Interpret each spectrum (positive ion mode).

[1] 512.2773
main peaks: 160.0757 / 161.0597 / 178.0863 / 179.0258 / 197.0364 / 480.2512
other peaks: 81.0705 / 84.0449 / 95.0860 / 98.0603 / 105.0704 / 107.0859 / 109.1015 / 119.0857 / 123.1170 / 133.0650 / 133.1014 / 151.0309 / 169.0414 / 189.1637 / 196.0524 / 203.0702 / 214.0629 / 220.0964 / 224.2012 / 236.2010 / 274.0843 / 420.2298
Ion C27H43ClNO6+, likely [M+H]+ of C27H42ClNO6; structure open. RT 375 s.
Assigned peaks: 81.0705 C6H9+; 95.0860 C7H11+; 105.0704 C8H9+; 109.1015 C8H13+; 133.0650 C9H9O+; 160.0757 C10H10NO+; 161.0597 C10H9O2+; 169.0414 C9H10ClO+; 178.0863 C10H12NO2+; 179.0258 C10H8ClO+; 196.0524 C10H11ClNO+; 197.0364 C10H10ClO2+; 214.0629 C10H13ClNO2+; 236.2010 C15H26NO+
Ranked candidates for C27H42ClNO6 [M+H]+: 20% CCCCCCCC(CC=CCCC(=O)NCC(=CCl)C12OC1CC(OC(C)=O)C(C)C2=O)OC (in silico); 80% none of these

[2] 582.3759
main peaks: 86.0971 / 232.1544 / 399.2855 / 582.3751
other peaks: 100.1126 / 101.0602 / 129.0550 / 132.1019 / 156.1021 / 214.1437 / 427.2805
Ion formula probably C30H52N3O8+. RT 264 s.
Assigned peaks: 86.0971 C5H12N+; 100.1126 C6H14N+; 101.0602 C5H9O2+; 156.1021 C8H14NO2+; 214.1437 C11H20NO3+; 232.1544 C11H22NO4+; 582.3751 C30H52N3O8+ (precursor)

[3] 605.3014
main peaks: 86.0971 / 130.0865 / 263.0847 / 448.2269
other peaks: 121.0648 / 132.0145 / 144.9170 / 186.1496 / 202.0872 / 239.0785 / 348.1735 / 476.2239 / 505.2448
Fragments with one fitting formula: 130.0865 C6H12NO2+, 121.0648 C8H9O+, 86.0971 C5H12N+. Commonly read as 86.0971 (leucine or isoleucine immonium), though other structures fit. No formula scored well. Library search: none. RT 308 s.

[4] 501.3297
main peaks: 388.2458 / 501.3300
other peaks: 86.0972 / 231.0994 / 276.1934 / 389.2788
Ion formula C27H46N2NaO5+; adduct and structure open. RT 352 s.

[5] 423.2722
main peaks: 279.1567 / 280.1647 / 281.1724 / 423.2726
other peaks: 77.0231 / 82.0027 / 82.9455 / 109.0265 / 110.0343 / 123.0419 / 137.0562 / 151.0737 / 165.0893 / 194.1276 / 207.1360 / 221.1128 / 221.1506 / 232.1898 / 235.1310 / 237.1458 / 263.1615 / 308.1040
Ion formula probably C22H40NaO6+. RT 369 s.

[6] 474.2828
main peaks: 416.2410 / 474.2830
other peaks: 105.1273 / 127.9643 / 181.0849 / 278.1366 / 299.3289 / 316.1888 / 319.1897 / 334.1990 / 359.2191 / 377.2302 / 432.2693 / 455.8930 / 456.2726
Ion formula probably C25H41NNaO6+. This ion alone may not settle the call. RT 261 s.

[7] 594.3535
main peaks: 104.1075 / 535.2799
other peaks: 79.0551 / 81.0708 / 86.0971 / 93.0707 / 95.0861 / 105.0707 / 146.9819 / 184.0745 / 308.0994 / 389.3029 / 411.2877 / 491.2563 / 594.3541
Tentatively the lipid LPC 22:4 (C30H54NO7P, [M+Na]+). RT 365 s.
Assigned peaks: 86.0971 C5H12N+; 104.1075 C5H14NO+; 146.9819 C2H5NaO4P+; 594.3541 C30H54NNaO7P+ (precursor)

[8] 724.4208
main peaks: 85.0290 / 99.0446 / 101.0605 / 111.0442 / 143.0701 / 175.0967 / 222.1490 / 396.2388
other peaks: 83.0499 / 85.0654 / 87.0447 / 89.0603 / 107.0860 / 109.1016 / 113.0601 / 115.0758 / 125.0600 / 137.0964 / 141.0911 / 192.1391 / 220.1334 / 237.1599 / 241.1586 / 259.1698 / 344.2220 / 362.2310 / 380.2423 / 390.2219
Fragments with one fitting formula: 137.0964 C9H13O+, 125.0600 C7H9O2+, 115.0758 C6H11O2+, 113.0601 C6H9O2+, 111.0442 C6H7O2+, 109.1016 C8H13+, 107.0860 C8H11+, 101.0605 C5H9O2+, 99.0446 C5H7O2+, 89.0603 C4H9O2+, 87.0447 C4H7O2+, 85.0654 C5H9O+, 85.0290 C4H5O2+, 83.0499 C5H7O+. No formula scored well. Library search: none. RT 281 s.

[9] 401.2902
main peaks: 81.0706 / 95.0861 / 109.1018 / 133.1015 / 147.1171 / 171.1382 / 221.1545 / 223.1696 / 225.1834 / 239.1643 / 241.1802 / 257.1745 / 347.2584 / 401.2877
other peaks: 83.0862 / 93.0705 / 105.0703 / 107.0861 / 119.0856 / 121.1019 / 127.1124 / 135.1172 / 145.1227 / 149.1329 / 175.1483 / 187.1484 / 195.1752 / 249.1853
Ion formula probably C22H41O6+. This ion alone may not settle the call. RT 370 s.
Assigned peaks: 81.0706 C6H9+; 83.0862 C6H11+; 93.0705 C7H9+; 95.0861 C7H11+; 105.0703 C8H9+; 107.0861 C8H11+; 109.1018 C8H13+; 119.0856 C9H11+; 121.1019 C9H13+; 127.1124 C8H15O+; 133.1015 C10H13+; 135.1172 C10H15+; 145.1227 C8H17O2+; 147.1171 C11H15+; 149.1329 C11H17+; 171.1382 C10H19O2+; 175.1483 C13H19+; 187.1484 C14H19+; 195.1752 C13H23O+; 223.1696 C14H23O2+; 239.1643 C14H23O3+; 241.1802 C14H25O3+; 347.2584 C22H35O3+; 401.2877 C22H41O6+ (precursor)

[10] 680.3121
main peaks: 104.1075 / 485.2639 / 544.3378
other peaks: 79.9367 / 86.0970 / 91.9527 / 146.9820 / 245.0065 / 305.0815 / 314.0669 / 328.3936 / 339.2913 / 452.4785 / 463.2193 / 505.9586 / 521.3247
Fragments with one fitting formula: 104.1075 C5H14NO+, 86.0970 C5H12N+. Commonly read as 104.1075 (choline), though other structures fit. No formula scored well. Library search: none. RT 359 s.

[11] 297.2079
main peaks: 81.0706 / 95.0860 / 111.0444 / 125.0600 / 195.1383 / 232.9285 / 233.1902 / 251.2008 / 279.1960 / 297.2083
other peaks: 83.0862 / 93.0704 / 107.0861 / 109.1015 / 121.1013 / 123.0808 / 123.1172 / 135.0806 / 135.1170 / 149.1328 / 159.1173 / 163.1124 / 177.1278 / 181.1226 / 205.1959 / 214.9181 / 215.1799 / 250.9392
Fragments with one fitting formula: 163.1124 C11H15O+, 149.1328 C11H17+, 135.1170 C10H15+, 135.0806 C9H11O+, 125.0600 C7H9O2+, 123.1172 C9H15+, 123.0808 C8H11O+, 121.1013 C9H13+, 111.0444 C6H7O2+, 109.1015 C8H13+, 107.0861 C8H11+, 95.0860 C7H11+, 93.0704 C7H9+, 83.0862 C6H11+, 81.0706 C6H9+. No formula scored well. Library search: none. RT 324 s.

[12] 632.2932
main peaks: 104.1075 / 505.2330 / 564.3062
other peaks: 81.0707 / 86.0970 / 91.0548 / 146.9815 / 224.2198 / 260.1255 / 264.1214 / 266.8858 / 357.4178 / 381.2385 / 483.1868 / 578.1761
Fragments with one fitting formula: 104.1075 C5H14NO+, 86.0970 C5H12N+. Commonly read as 104.1075 (choline), though other structures fit. No formula scored well. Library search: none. RT 315 s.

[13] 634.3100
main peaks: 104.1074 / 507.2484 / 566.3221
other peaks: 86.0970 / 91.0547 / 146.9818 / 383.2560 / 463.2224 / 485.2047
Fragments with one fitting formula: 104.1074 C5H14NO+, 86.0970 C5H12N+. Commonly read as 104.1074 (choline), though other structures fit. No formula scored well. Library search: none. RT 332 s.

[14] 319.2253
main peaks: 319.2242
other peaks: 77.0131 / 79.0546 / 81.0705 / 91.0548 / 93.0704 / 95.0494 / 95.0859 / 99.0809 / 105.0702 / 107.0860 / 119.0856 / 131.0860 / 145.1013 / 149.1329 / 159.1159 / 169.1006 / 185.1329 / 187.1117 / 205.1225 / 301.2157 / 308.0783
Precursor loses H2O to 301.2157. Fragments with one fitting formula: 149.1329 C11H17+, 145.1013 C11H13+, 119.0856 C9H11+, 107.0860 C8H11+, 105.0702 C8H9+, 99.0809 C6H11O+, 95.0859 C7H11+, 95.0494 C6H7O+, 93.0704 C7H9+, 91.0548 C7H7+, 81.0705 C6H9+, 79.0546 C6H7+. Commonly read as 91.0548 (benzyl or tropylium), though other structures fit. No formula scored well. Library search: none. RT 302 s.

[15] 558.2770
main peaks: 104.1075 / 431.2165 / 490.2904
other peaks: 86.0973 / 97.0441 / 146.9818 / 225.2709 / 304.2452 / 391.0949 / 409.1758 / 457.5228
Fragments with one fitting formula: 104.1075 C5H14NO+, 86.0973 C5H12N+. Commonly read as 104.1075 (choline), though other structures fit. No formula scored well. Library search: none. RT 311 s.

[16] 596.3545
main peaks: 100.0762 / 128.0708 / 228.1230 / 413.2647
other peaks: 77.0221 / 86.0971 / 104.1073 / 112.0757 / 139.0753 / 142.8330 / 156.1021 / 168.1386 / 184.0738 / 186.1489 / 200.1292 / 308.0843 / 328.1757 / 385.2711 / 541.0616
Fragments with one fitting formula: 156.1021 C8H14NO2+, 128.0708 C6H10NO2+, 100.0762 C5H10NO+, 86.0971 C5H12N+. No formula scored well. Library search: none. RT 363 s.

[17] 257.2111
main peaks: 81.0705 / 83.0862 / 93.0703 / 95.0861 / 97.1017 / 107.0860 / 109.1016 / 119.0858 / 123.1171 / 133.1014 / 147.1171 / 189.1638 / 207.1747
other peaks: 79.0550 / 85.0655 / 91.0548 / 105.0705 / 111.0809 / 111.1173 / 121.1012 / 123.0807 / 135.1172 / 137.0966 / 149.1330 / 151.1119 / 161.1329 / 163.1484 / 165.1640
Ion C15H29O3+, likely [M+H]+ of C15H28O3; structure open. RT 377 s.
Assigned peaks: 79.0550 C6H7+; 81.0705 C6H9+; 83.0862 C6H11+; 85.0655 C5H9O+; 91.0548 C7H7+; 93.0703 C7H9+; 95.0861 C7H11+; 97.1017 C7H13+; 105.0705 C8H9+; 107.0860 C8H11+; 109.1016 C8H13+; 111.0809 C7H11O+; 111.1173 C8H15+; 119.0858 C9H11+; 121.1012 C9H13+; 123.0807 C8H11O+; 123.1171 C9H15+; 133.1014 C10H13+; 135.1172 C10H15+; 137.0966 C9H13O+; 161.1329 C12H17+; 163.1484 C12H19+; 165.1640 C12H21+; 189.1638 C14H21+; 207.1747 C14H23O+

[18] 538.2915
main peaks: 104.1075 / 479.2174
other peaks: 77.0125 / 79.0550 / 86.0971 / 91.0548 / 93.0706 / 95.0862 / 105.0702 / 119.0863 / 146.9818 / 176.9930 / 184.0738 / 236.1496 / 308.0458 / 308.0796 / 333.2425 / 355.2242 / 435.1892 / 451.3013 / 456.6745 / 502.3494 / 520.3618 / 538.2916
Tentatively the lipid LPC 18:4 (C26H46NO7P, [M+Na]+). RT 302 s.
Assigned peaks: 86.0971 C5H12N+; 104.1075 C5H14NO+; 146.9818 C2H5NaO4P+; 479.2174 C23H37NaO7P+; 538.2916 C26H46NNaO7P+ (precursor)

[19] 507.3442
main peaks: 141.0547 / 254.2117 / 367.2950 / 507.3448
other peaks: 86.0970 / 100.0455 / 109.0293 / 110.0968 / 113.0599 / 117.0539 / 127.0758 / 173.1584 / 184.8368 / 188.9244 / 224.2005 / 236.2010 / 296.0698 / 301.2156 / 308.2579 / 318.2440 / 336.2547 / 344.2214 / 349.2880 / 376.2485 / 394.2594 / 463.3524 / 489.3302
Fragments with one fitting formula: 141.0547 C7H9O3+, 127.0758 C7H11O2+, 86.0970 C5H12N+. Commonly read as 86.0970 (leucine or isoleucine immonium), though other structures fit. No formula scored well. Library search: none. RT 361 s.

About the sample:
Organism or sample type: Stachytarpheta cayennensis
Instrument: Q Exactive
Latitude and longitude as deposited: 21.64 N, 158.07 W
Material: plant
Method: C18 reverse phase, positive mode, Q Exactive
Extract: methanol-water (4:1)
Title: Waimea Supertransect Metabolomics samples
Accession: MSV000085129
